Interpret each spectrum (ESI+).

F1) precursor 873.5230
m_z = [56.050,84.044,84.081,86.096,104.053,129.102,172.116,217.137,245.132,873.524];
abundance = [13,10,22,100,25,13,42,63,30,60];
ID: Ion formula probably C39H73N10O10S+. Retention 233 s.
Annotated peaks: m/z 56.050 C3H6N+; m/z 84.044 C4H6NO+; m/z 84.081 C5H10N+; m/z 86.096 C5H12N+; m/z 104.053 C4H10NS+; m/z 129.102 C6H13N2O+; m/z 172.116 C9H18NS+; m/z 217.137 C10H21N2OS+; m/z 873.524 C39H73N10O10S+ precursor

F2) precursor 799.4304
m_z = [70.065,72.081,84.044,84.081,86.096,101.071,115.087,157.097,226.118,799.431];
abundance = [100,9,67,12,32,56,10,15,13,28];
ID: C34H59N10O12+; most likely C34H58N10O12 as [M+H]+. No structure assigned. Retention 235 s.
Annotated peaks: m/z 70.065 C4H8N+; m/z 72.081 C4H10N+; m/z 84.044 C4H6NO+; m/z 84.081 C5H10N+; m/z 86.096 C5H12N+; m/z 101.071 C4H9N2O+; m/z 115.087 C5H11N2O+; m/z 157.097 C7H13N2O2+; m/z 226.118 C10H16N3O3+; m/z 799.431 C34H59N10O12+ precursor

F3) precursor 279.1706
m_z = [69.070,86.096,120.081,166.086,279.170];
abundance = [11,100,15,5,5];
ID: [M+H]+ of C15H22N2O3; a weak lead is H-Leu-Phe-OH, CC(C)CC(N)C(=O)NC(Cc1ccccc1)C(=O)O or something close to it. Retention 234 s.
Chance of each structure for C15H22N2O3 [M+H]+: H-Leu-Phe-OH, CC(C)CC(N)C(=O)NC(Cc1ccccc1)C(=O)O (52%); H-Ile-Phe, CCC(C)C(N)C(=O)NC(Cc1ccccc1)C(=O)O (6%); none of these (42%)
Annotated peaks: m/z 69.070 C5H9+; m/z 86.096 C5H12N+; m/z 120.081 C8H10N+; m/z 166.086 C9H12NO2+; m/z 279.170 C15H23N2O3+ precursor

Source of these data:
Organism: Mus musculus
Acquired on: Q Exactive
Preparation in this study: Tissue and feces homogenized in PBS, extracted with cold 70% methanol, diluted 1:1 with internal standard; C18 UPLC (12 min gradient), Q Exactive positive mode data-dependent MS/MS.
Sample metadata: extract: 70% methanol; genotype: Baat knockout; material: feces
Dataset: BAAT knockout mouse metabolome
